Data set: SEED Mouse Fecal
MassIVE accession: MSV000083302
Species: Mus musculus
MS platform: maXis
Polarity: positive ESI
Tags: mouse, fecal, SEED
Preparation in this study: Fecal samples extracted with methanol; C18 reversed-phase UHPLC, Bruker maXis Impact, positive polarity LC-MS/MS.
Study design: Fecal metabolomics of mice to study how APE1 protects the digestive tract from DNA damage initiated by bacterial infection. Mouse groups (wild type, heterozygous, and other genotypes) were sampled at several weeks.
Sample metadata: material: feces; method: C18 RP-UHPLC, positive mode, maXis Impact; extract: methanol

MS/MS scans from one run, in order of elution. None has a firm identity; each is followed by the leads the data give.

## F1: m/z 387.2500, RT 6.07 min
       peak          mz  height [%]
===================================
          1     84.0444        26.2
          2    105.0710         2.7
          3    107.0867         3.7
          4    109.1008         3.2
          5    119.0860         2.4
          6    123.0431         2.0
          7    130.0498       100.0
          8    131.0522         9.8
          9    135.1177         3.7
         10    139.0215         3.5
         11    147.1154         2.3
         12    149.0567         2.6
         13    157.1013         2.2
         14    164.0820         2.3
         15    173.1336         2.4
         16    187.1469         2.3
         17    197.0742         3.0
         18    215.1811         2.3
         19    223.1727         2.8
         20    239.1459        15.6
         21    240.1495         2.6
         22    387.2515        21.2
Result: Low-mass fragments fit 130.0498 C5H8NO3+, 84.0444 C4H6NO+. Often a marker: 84.0444 (glutamate or glutamine fragment); isomers are possible. No formula scored well. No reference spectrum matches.

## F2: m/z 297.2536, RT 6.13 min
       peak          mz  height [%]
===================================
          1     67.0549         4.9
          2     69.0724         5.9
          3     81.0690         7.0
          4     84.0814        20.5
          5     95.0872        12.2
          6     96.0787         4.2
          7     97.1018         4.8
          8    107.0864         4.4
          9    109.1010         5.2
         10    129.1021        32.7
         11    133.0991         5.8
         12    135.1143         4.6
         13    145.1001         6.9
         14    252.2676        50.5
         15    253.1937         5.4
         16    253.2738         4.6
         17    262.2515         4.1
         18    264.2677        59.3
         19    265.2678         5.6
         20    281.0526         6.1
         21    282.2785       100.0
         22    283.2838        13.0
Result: Composition C17H33N2O2+; not identified further. This scan alone may not settle the call. Much of the strong signal is not assigned to this ion.

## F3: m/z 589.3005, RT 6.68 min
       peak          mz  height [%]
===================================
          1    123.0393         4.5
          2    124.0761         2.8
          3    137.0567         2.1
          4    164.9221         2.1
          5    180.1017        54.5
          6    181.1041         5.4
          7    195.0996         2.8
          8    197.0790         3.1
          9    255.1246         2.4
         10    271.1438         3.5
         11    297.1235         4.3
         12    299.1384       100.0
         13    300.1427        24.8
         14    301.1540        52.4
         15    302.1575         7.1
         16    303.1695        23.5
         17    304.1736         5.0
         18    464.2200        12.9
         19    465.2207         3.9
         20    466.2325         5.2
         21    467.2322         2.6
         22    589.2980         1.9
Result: [M+H]+ of C33H40N4O6; a weak lead is C=CC1=C(C)C(Cc2[nH]c(Cc3[nH]c(C=C4NC(=O)C(C)=C4CC)c(C)c3CCC(=O)O)c(CCC(=O)O)c2C)NC1=O or something close to it. Class: Tetrapyrroles and derivatives.
Peak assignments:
  123.0393 C2H7N2O4+
  180.1017 C10H14NO2+
  297.1235 C17H17N2O3+
  299.1384 C17H19N2O3+
  301.1540 C17H21N2O3+
  303.1695 C17H23N2O3+
  464.2200 C31H30NO3+ (loss of C2H11N3O3)
  466.2325 C26H32N3O5+ (loss of C7H9NO)

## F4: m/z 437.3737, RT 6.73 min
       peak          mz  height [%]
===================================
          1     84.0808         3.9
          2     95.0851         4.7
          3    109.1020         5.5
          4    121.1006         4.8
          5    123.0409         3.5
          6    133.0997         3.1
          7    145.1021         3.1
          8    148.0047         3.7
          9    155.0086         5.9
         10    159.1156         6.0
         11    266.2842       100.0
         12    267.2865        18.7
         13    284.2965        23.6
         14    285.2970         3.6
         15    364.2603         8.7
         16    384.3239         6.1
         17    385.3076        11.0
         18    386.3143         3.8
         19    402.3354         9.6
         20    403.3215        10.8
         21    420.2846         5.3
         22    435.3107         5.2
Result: Candidate ion formulas, none certain: C26H49N2O3+ (36% of fragment height). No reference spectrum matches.

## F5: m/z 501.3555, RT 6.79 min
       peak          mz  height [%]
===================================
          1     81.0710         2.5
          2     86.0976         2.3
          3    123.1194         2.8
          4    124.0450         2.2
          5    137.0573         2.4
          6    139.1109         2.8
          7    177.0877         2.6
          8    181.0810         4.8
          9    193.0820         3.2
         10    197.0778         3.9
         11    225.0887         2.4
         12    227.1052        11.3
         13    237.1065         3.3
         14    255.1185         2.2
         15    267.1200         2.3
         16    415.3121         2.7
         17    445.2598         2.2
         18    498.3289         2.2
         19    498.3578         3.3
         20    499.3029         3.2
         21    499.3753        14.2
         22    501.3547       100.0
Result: No formula scored well. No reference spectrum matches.

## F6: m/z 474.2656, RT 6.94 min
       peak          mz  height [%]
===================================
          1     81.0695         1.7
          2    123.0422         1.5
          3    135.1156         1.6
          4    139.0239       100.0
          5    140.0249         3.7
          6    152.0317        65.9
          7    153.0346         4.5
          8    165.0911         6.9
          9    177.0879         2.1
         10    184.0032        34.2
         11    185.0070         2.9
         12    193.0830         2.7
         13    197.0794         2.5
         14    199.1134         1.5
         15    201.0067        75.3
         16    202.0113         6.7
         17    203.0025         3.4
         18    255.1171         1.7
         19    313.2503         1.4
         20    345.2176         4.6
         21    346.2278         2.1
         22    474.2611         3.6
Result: C25H41NNaO4S+; most likely C25H41NO4S as [M+Na]+. No structure assigned. Class: Prenol lipids.
Structure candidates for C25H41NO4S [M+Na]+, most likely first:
  CC(=O)NC(CS(=O)CC=C(C)CCC=C(C)CCC=C(C)CCC=C(C)C)C(=O)O, p=48%
  something else, p=52%
Peak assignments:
  152.0317 C5H7NNaO3+
  165.0911 C10H13O2+
  474.2611 C25H41NNaO4S+ precursor

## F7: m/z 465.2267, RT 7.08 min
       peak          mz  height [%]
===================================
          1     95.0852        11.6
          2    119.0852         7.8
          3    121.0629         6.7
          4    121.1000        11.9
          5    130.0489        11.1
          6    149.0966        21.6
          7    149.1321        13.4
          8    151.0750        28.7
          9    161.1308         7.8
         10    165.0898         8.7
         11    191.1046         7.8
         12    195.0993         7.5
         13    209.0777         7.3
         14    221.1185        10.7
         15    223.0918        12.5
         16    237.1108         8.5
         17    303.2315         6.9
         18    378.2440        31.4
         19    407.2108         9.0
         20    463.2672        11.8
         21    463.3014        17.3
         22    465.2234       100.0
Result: Low-mass fragments fit 149.1321 C11H17+, 119.0852 C9H11+, 95.0852 C7H11+. No formula scored well. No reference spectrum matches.

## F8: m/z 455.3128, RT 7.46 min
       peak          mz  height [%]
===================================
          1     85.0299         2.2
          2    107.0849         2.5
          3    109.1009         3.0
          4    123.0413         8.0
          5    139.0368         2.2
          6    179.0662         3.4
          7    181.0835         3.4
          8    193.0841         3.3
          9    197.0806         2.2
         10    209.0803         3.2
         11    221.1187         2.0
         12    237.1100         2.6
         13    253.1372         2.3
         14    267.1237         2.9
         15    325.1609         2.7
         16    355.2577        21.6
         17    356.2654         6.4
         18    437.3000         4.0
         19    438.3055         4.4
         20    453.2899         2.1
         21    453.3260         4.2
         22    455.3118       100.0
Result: Best ion formula, uncertain: C27H44NaO4+.

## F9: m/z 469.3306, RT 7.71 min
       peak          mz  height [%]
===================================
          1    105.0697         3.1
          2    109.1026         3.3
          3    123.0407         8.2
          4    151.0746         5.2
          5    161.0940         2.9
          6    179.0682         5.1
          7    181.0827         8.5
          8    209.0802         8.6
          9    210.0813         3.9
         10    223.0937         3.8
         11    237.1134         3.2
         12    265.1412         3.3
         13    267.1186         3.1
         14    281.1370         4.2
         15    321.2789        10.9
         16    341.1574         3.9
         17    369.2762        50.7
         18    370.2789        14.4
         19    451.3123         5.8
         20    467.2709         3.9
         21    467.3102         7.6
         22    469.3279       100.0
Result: Best ion formula, uncertain: C30H45O4+.

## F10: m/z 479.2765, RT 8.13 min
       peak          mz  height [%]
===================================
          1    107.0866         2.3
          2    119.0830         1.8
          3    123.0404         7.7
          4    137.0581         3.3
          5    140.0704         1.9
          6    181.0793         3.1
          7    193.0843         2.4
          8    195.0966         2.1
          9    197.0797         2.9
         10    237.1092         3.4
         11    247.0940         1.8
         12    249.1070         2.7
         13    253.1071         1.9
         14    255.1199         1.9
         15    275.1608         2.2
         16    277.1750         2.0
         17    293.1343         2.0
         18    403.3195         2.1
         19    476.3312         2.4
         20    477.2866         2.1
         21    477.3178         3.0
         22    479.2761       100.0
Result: Low-mass fragments fit 140.0704 C7H10NO2+. No formula scored well. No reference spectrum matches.

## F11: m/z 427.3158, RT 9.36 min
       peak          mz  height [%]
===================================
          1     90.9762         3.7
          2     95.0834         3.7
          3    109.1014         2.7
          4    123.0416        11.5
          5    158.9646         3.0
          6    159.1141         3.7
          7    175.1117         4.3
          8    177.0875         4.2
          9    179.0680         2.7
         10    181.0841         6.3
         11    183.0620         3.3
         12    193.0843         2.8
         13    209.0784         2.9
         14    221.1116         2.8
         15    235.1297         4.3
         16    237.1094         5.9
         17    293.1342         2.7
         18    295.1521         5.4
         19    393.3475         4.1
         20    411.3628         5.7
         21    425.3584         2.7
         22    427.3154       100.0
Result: Low-mass fragments fit 109.1014 C8H13+. No formula scored well. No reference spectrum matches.

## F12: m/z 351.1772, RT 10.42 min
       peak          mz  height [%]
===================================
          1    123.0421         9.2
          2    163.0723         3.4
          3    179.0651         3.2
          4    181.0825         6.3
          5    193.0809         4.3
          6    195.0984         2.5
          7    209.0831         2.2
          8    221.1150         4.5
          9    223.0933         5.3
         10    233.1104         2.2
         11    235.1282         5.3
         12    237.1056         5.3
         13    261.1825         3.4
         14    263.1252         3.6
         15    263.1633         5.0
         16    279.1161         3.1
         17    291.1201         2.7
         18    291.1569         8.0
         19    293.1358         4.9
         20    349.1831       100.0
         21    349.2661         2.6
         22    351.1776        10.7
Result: Best ion formula, uncertain: C17H28NaO6+. The call may need more than this one scan. Much of the strong signal is not assigned to this ion.
